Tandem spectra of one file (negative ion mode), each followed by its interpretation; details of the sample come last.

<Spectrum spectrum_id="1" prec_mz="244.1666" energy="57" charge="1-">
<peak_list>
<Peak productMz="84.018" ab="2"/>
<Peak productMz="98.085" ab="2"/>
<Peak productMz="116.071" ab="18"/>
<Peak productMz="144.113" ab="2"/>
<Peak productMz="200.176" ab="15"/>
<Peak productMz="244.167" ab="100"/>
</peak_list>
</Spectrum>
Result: Neutral losses: CO2 to 200.176. Fragment formulas: 200.176 C10H22N3O-, 144.113 C6H14N3O-, 116.071 C5H10NO2-. Tentatively Lysylvaline, CC(C)C(NC(=O)C(N)CCCCN)C(=O)O or a related isomer (C11H23N3O3, [M-H]-). Retention time: 2.9 min.
Structure candidates for C11H23N3O3 [M-H]-, most likely first: 0.22 Lysylvaline, CC(C)C(NC(=O)C(N)CCCCN)C(=O)O; 0.03 CCNCCCNC(=O)NC(C(=O)O)C(C)C; 0.03 Valyllysine, CC(C)C(N)C(=O)NC(CCCCN)C(=O)O; 0.72 none of these

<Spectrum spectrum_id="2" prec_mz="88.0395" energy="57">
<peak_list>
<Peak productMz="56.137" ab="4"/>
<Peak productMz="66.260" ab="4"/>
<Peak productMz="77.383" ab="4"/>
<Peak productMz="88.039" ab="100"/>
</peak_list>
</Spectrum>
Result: The ion is C3H6NO2-. May be an in-source fragment. Retention time: 2.9 min.

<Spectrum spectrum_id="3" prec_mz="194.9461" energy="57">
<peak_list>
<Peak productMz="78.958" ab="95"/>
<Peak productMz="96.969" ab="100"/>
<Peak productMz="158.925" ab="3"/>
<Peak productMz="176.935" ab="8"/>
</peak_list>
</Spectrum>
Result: Likely inorganic or metal-containing ion. Retention time: 2.9 min.

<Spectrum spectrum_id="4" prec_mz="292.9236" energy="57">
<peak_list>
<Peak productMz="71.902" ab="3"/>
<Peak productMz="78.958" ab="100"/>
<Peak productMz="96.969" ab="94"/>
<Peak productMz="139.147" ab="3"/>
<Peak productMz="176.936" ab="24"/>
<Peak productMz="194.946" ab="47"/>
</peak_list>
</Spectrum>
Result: Likely inorganic or metal-containing ion. Retention time: 2.9 min.

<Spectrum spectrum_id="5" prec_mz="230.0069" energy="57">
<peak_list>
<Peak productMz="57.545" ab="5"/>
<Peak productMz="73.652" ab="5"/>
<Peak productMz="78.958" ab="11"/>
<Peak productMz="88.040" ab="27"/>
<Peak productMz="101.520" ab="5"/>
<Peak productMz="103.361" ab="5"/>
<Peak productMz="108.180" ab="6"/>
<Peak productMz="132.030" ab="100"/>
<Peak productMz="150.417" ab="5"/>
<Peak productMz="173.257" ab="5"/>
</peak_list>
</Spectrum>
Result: Neutral losses: H3PO4 to 132.030. Main product ions: 132.030 C4H6NO4-, 88.040 C3H6NO2-, 78.958 O3P-. Likely formula C4H10NO8P ([M-H]-, ion C4H9NO8P-). Class: Carboxylic acids and derivatives. Retention time: 2.9 min.
Structure candidates for C4H10NO8P [M-H]-, most likely first: 0.28 2-amino-3,4-dihydroxy-4-phosphonooxybutanoic acid, NC(C(=O)O)C(O)C(O)OP(=O)(O)O; 0.08 NC(CC(O)(O)OP(=O)(O)O)C(=O)O (in silico); 0.64 none of these

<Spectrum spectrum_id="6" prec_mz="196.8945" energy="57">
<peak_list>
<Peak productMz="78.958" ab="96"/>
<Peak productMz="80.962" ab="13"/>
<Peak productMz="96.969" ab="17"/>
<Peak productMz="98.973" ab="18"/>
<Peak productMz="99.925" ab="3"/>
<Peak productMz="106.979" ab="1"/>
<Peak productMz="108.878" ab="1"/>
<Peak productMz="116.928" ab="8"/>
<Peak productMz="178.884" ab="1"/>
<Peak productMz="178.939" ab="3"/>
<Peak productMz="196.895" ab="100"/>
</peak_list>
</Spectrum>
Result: Likely inorganic or metal-containing ion. Retention time: 2.9 min.

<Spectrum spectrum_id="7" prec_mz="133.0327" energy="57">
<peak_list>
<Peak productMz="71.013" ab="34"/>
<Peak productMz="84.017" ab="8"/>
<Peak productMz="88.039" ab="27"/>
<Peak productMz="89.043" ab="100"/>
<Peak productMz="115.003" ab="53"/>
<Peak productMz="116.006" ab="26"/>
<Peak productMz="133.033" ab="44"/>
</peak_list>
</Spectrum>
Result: Neutral losses: CO2 to 89.043. The ion is C4H6NO4-. What was isolated is the M+1 isotope of that ion. Retention time: 2.9 min.

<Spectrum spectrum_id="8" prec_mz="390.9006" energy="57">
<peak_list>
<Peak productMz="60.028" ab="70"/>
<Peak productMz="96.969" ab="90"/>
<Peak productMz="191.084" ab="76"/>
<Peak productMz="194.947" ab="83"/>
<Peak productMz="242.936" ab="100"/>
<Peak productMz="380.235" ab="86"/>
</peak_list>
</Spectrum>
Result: Likely inorganic or metal-containing ion. A better scan would help confirm this. Retention time: 2.9 min.

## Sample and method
MS platform: Thermo Q Exactive HF hybrid Orbitrap
Run details: medium: Brain Heart Infusion; run type: medium control; treatment: vehicle (DMSO); material: bacterial growth medium; dose: 20 µM; chromatography: HILIC; ACQUITY UPLC BEH Amide (150 x 2.1mm,1.7um)
Study: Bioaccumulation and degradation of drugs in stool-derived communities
